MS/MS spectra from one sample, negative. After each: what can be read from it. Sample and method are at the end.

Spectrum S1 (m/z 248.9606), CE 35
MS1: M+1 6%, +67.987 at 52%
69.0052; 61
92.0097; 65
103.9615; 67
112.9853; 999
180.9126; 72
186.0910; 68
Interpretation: Reads as inorganic or metal-containing ion. RT = 429 s

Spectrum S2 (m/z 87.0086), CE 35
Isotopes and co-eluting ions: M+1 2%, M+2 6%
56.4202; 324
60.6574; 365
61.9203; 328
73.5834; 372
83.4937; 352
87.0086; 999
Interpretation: Best ion formula, uncertain: C3H3O3-. This scan alone may not settle the call. Much of the strong signal is not assigned to this ion. RT = 430 s

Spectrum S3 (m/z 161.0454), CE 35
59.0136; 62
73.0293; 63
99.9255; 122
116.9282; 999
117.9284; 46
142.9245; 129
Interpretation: Reads as inorganic or metal-containing ion. The spectrum may be mixed. RT = 428 s

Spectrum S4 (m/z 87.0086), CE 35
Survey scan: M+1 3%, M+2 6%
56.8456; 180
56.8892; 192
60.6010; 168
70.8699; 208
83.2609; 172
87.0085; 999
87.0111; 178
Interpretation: Best ion formula, uncertain: C3H3O3-. This scan alone may not settle the call. RT = 425 s

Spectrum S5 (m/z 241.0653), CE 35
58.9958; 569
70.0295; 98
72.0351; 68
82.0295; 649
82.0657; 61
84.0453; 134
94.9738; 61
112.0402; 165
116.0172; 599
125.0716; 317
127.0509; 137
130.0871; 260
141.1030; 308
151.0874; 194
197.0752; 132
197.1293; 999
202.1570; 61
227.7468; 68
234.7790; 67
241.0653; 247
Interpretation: Composition C10H13N2O3S-; not identified further. The spectrum may be mixed. RT = 430 s.
Fragment ions: m/z 58.9958 C2H3S-; m/z 70.0295 C3H4NO-; m/z 82.0295 C4H4NO-; m/z 82.0657 C5H8N-; m/z 84.0453 C4H6NO-; m/z 112.0402 C5H6NO2-; m/z 116.0172 C4H6NOS-; m/z 125.0716 C6H9N2O-; m/z 127.0509 C5H7N2O2-; m/z 141.1030 C7H13N2O-; m/z 151.0874 C8H11N2O-; m/z 197.0752 C9H13N2OS-; m/z 241.0653 C10H13N2O3S- (precursor)
Ranked candidates for C10H14N2O3S [M-H]-: alpha-Dehydrobiotin, O=C(O)C=CCCC1SCC2NC(=O)NC21 (0.17); CC=NC1C(=O)N2C1SC(C)(C)C2C(=O)O (0.04); not listed (0.79)

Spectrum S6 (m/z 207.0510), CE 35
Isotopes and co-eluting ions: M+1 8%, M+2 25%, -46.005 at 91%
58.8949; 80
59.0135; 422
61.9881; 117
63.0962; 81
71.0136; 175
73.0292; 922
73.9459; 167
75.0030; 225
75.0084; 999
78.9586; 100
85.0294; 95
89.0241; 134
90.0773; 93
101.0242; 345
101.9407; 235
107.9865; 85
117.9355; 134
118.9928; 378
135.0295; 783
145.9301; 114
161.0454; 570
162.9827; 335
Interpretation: Composition C7H11O7-; not identified further. This scan alone may not settle the call. RT = 428 s.
Fragment ions: m/z 59.0135 C2H3O2-; m/z 71.0136 C3H3O2-; m/z 73.0292 C3H5O2-; m/z 75.0084 C2H3O3-; m/z 85.0294 C4H5O2-; m/z 89.0241 C3H5O3-; m/z 101.0242 C4H5O3-; m/z 135.0295 C4H7O5-; m/z 161.0454 C6H9O5-

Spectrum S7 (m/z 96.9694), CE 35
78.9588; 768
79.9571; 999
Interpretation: Reads as inorganic or metal-containing ion. The spectrum may be mixed. RT = 427 s

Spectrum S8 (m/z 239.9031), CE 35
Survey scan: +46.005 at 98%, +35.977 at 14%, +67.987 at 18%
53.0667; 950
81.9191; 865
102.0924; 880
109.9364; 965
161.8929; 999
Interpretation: Reads as inorganic or metal-containing ion. RT = 423 s

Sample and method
Sample origin: Homo sapiens
Mass spectrometer: Thermo Fusion Tribrid Orbitrap
Preparation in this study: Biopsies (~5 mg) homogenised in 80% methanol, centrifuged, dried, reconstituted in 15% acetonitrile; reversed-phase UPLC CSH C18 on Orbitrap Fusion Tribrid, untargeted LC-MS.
Sample metadata: material: colon biopsy; clinical group: ulcerative colitis; treatment: before FMT-AID; factor: Pre-FMT; chromatography: Reversed phase; ACQUITY UPLC CSH C18 (100 x 1 mm, 1.7 um)
Dataset: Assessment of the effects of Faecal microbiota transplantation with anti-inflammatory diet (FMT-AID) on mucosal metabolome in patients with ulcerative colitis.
